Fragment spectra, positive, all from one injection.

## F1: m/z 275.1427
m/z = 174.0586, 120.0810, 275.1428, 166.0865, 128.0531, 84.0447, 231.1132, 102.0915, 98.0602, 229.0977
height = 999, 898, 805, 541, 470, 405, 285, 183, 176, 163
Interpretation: Best ion formula, uncertain: C12H23N2O3S+. This spectrum alone may not be enough to confirm it. Elutes at 146 s.
Peak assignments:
  84.0447 C4H6NO+
  98.0602 C5H8NO+
  102.0915 C5H12NO+
  120.0810 C8H10N+
  128.0531 C6H10NS+
  166.0865 C9H12NO2+
  174.0586 C7H12NO2S+
  275.1428 precursor
Chance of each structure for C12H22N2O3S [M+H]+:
  CCCCCCC1NC(C(=O)NCC(=O)O)CS1 (in silico): 10%
  not listed: 90%

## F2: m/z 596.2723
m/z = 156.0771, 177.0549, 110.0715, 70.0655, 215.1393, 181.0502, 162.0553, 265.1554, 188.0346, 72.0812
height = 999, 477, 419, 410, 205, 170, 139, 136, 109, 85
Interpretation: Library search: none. Formula candidates: C30H38N5O8+ (score 0.19, explains 93%). By mass alone: 156.0771 C6H10N3O2+, 110.0715 C5H8N3+, 72.0812 C4H10N+, 70.0655 C4H8N+. Possible markers: 110.0715 (histidine immonium), 70.0655 (proline immonium). Elutes at 146 s.

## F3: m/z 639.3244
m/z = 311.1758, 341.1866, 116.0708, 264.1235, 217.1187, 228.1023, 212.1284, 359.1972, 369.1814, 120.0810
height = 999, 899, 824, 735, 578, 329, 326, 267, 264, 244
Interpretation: Ion C30H47N4O11+, likely [M+H]+ of C30H46N4O11; structure open. Elutes at 147 s.
Peak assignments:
  116.0708 C5H10NO2+
  120.0810 C8H10N+
  212.1284 C11H18NO3+
  217.1187 C9H17N2O4+
  228.1023 C14H14NO2+
  264.1235 C14H18NO4+
  311.1758 C19H23N2O2+
  341.1866 C20H25N2O3+
  359.1972 C20H27N2O4+
  369.1814 C21H25N2O4+
Chance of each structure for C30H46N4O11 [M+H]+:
  CC(C)CC(NC(=O)C(Cc1ccccc1)NCC(=O)C(O)C(O)C(O)CO)C(=O)NC(C(=O)N1CCCC1C(=O)O)C(C)O (in silico): 11%
  not listed: 89%

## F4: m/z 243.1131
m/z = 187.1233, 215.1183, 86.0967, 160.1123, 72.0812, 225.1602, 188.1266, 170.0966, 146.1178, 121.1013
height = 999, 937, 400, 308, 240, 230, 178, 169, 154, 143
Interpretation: Best ion formula, uncertain: C14H15N2O2+. This spectrum alone may not be enough to confirm it. Elutes at 147 s.
Peak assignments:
  72.0812 C4H10N+
  160.1123 C11H14N+ loss of C3HNO2
  170.0966 C12H12N+ loss of C2H3NO2
  187.1233 C12H15N2+ loss of C2O2
  215.1183 C13H15N2O+ loss of CO

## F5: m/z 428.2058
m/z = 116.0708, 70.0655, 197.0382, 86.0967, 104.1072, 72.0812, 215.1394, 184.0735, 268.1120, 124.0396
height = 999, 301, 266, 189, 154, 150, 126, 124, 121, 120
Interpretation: Best ion formula, uncertain: C17H35NO9P+. A better scan would help confirm this. Elutes at 148 s.
Peak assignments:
  70.0655 C4H8N+
  72.0812 C4H10N+
  86.0967 C5H12N+
  104.1072 C5H14NO+
  116.0708 C5H10NO2+
  124.0396 C6H6NO2+
  184.0735 C5H15NO4P+

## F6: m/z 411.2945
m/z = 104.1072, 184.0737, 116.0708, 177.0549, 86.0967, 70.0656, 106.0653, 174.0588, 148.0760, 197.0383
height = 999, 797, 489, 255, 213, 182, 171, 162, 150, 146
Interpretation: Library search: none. No confident formula. By mass alone: 116.0708 C5H10NO2+, 106.0653 C7H8N+, 104.1072 C5H14NO+, 86.0967 C5H12N+, 70.0656 C4H8N+. Possible markers: 104.1072 (choline), 70.0656 (proline immonium). Elutes at 148 s.

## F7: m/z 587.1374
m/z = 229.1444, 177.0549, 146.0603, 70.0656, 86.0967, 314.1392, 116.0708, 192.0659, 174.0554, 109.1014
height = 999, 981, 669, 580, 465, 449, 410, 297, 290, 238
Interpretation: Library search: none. Formula candidates: C23H27N2O16+ (score 0.29, explains 100%). By mass alone: 116.0708 C5H10NO2+, 109.1014 C8H13+, 86.0967 C5H12N+, 70.0656 C4H8N+. Possible markers: 86.0967 (leucine or isoleucine immonium), 70.0656 (proline immonium). Elutes at 149 s.

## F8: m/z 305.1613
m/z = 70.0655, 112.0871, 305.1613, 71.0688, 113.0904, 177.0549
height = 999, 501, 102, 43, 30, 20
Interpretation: Best ion formula, uncertain: C15H21N4O3+. Elutes at 149 s.
Peak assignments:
  70.0655 C4H8N+
  112.0871 C5H10N3+
  305.1613 precursor
Chance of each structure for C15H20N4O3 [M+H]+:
  COc1cc(C=CC(=O)NC2CCCN2C(=N)N)ccc1O (in silico): 13%
  not listed: 87%

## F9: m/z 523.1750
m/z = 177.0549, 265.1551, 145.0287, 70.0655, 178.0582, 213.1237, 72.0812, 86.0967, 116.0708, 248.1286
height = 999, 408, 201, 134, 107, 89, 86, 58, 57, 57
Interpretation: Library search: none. Formula candidates: C24H31N2O9S+ (score 0.35, explains 88%). By mass alone: 116.0708 C5H10NO2+, 86.0967 C5H12N+, 72.0812 C4H10N+, 70.0655 C4H8N+. Elutes at 150 s.

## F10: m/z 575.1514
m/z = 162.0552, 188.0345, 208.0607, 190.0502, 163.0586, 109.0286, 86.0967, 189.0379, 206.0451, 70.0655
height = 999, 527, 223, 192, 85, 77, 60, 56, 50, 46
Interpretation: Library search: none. No confident formula. By mass alone: 109.0286 C6H5O2+, 86.0967 C5H12N+. Elutes at 150 s.

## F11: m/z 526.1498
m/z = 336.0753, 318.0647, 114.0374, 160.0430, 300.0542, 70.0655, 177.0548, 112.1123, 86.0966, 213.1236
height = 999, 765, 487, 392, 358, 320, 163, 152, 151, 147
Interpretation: Best ion formula, uncertain: C22H28N3O10S+. Elutes at 151 s.
Peak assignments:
  70.0655 C4H8N+
  86.0966 C5H12N+
  112.1123 C7H14N+
  114.0374 C5H8NS+
  160.0430 C6H10NO2S+
  177.0548 C10H9O3+
  213.1236 C10H17N2O3+
  300.0542 C12H14NO6S+
  318.0647 C12H16NO7S+
  336.0753 C12H18NO8S+

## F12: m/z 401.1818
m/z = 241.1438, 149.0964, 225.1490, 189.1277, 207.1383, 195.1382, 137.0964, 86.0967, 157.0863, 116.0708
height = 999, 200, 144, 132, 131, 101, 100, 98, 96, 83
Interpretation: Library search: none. Formula candidates: C19H29O9+ (score 0.36, explains 88%). Neutral losses: C6H8O6 to 225.1490. By mass alone: 157.0863 C8H13O3+, 149.0964 C10H13O+, 137.0964 C9H13O+, 116.0708 C5H10NO2+, 86.0967 C5H12N+. Elutes at 151 s.

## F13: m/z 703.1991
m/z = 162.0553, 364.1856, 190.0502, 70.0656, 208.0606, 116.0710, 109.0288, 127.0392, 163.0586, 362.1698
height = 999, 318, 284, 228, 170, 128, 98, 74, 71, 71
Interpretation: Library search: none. No confident formula. By mass alone: 127.0392 C6H7O3+, 116.0710 C5H10NO2+, 109.0288 C6H5O2+, 70.0656 C4H8N+. Possible markers: 70.0656 (proline immonium). Elutes at 151 s.

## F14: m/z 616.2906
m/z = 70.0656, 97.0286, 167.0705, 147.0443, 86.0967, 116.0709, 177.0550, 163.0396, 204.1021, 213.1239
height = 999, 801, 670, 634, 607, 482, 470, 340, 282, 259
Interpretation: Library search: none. Formula candidates: C36H42NO8+ (score 0.35, explains 96%). By mass alone: 116.0709 C5H10NO2+, 97.0286 C5H5O2+, 86.0967 C5H12N+, 70.0656 C4H8N+. Possible markers: 86.0967 (leucine or isoleucine immonium), 70.0656 (proline immonium). Elutes at 152 s.

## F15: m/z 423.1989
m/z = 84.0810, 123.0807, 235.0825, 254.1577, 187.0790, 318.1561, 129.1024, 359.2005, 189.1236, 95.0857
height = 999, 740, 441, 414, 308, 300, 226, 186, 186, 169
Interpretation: Ion C18H35N2O5S2+, likely [M+H]+ of C18H34N2O5S2; structure open. Likely class: Carboxylic acids and derivatives. A better scan would help confirm this. Elutes at 152 s.
Peak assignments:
  84.0810 C5H10N+
  95.0857 C7H11+
  123.0807 C8H11O+
  129.1024 C6H13N2O+
  187.0790 C9H15O2S+
  189.1236 C8H17N2O3+
  235.0825 C10H19O2S2+
  254.1577 C14H24NOS+
  318.1561 C15H28NO2S2+
  359.2005 C17H31N2O4S+ loss of CH4OS

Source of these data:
Sample origin: Mus musculus
MS platform: Q Exactive
Preparation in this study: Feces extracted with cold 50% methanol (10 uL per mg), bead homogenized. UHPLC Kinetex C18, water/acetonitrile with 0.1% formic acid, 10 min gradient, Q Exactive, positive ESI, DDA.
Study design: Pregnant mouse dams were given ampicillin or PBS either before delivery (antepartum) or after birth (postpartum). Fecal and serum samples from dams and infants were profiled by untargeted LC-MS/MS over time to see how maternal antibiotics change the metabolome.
Material: feces
Method: C18 positive mode DDA Q Exactive
Project: Maternal Infant Mouse Antibiotics
